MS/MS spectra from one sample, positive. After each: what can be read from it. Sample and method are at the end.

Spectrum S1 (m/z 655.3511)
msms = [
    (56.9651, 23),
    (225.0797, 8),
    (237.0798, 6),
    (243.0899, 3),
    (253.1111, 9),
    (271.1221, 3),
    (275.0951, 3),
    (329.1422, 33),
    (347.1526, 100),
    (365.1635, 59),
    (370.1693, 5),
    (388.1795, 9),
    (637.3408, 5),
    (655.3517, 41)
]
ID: Ranked ion formulas (unconfirmed): C34H55O10S+, score 0.34. Collision energy 27.5.

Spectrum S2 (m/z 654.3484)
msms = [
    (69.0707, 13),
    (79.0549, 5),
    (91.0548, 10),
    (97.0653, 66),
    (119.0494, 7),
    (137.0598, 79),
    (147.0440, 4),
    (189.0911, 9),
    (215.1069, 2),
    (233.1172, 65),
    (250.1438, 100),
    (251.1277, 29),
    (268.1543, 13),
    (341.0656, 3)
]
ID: Ranked ion formulas (unconfirmed): C33H52NO12+, score 0.69. If right, neutral C33H48O12, [M+NH4]+. Assuming C33H52NO12+: peaks explained: 268.1543 C14H22NO4+, 251.1277 C14H19O4+, 250.1438 C14H20NO3+, 233.1172 C14H17O3+, 189.0911 C12H13O2+, 147.0440 C9H7O2+, 137.0598 C8H9O2+, 119.0494 C8H7O+, 97.0653 C6H9O+, 91.0548 C7H7+, 79.0549 C6H7+, 69.0707 C5H9+. Collision energy 27.5.

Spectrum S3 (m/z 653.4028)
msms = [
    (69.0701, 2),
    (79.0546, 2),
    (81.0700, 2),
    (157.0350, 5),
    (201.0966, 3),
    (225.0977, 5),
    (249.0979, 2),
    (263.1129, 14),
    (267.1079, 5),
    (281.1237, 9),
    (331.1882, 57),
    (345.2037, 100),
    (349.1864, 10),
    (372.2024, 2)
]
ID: Ranked ion formulas (unconfirmed): C37H58NaO8+, score 0.31. Collision energy 27.5.

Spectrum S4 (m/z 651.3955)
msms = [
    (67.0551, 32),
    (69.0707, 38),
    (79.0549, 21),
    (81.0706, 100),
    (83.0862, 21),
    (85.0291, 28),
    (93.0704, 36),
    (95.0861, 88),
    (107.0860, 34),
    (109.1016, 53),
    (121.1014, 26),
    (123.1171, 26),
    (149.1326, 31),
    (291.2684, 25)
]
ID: Tentative composition C32H59O13+. Confidence 0.81. Collision energy 27.5.
Peaks:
  67.0551 C5H7+
  69.0707 C5H9+
  79.0549 C6H7+
  81.0706 C6H9+
  83.0862 C6H11+
  85.0291 C4H5O2+
  93.0704 C7H9+
  95.0861 C7H11+
  107.0860 C8H11+
  109.1016 C8H13+
  121.1014 C9H13+
  123.1171 C9H15+
  149.1326 C11H17+
  291.2684 C20H35O+
Structure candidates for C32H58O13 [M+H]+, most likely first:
  CCOC(=O)CCCCCCCC=CCCCCCCC(C)OC1OC(CO)C(O)C(O)C1OC1OC(CO)C(O)C(O)C1O 0.10
  CC(CCCCCCC=CCCCCCCCCCC(=O)O)OC1OC(CO)C(O)C(O)C1OC1OC(CO)C(O)C(O)C1O 0.09
  CCOC(=O)CCCCCCCC=CCCCCCCC(C)OC1OC(CO)C(O)C(O)C1(O)C1OC(CO)C(O)C(O)C1O 0.03
  other 0.78

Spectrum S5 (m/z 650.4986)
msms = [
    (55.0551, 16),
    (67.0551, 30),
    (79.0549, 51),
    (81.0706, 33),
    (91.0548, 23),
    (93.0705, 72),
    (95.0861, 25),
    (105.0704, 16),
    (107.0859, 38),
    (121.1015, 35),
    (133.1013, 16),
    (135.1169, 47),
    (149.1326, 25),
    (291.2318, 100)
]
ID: Ranked ion formulas (unconfirmed): C38H68NO7+, score 0.81. If right, neutral C38H67NO7, [M+H]+. Assuming C38H68NO7+: peaks explained: 291.2318 C19H31O2+, 149.1326 C11H17+, 135.1169 C10H15+, 133.1013 C10H13+, 121.1015 C9H13+, 107.0859 C8H11+, 105.0704 C8H9+, 95.0861 C7H11+, 93.0705 C7H9+, 91.0548 C7H7+, 81.0706 C6H9+, 79.0549 C6H7+, 67.0551 C5H7+, 55.0551 C4H7+. Collision energy 27.5.

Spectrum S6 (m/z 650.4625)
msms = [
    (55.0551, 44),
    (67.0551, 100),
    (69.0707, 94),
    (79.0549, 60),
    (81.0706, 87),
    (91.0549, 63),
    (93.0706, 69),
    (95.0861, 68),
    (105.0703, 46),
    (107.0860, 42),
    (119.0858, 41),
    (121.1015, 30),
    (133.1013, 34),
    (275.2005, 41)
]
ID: Tentative composition C37H64NO8+. Confidence 0.84. Collision energy 27.5.
Peaks:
  55.0551 C4H7+
  67.0551 C5H7+
  69.0707 C5H9+
  79.0549 C6H7+
  81.0706 C6H9+
  91.0549 C7H7+
  93.0706 C7H9+
  95.0861 C7H11+
  105.0703 C8H9+
  107.0860 C8H11+
  119.0858 C9H11+
  121.1015 C9H13+
  133.1013 C10H13+
  275.2005 C18H27O2+

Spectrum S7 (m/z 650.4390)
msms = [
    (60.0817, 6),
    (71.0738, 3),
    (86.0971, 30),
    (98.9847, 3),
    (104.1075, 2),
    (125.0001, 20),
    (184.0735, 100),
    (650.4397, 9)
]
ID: Probably PC 25:1;O, C33H65NO9P, as [M]+. Confidence 0.70. Collision energy 27.5.
Peaks:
  60.0817 C3H10N+
  86.0971 C5H12N+
  125.0001 C2H6O4P+
  184.0735 C5H15NO4P+
  650.4397 C33H65NO9P+ precursor

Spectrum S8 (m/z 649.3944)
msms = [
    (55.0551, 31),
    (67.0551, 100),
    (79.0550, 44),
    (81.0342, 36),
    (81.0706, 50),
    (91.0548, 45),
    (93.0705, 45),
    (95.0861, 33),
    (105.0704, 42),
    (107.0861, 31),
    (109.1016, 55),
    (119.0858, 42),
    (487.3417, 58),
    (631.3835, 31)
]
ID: Precursor loses C6H10O5 to 487.3417. By mass alone: 119.0858 C9H11+, 109.1016 C8H13+, 107.0861 C8H11+, 105.0704 C8H9+, 95.0861 C7H11+, 93.0705 C7H9+, 91.0548 C7H7+, 81.0706 C6H9+, 81.0342 C5H5O+, 79.0550 C6H7+. Often a marker: 91.0548 (benzyl or tropylium); isomers are possible. Collision energy 27.5.

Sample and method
Organism listed for the study: Boehmeria nivea
Mass spectrometer: Q Exactive
Study: Reference metabolome of Boehmeria nivea, several tissues, redundant spectra removed
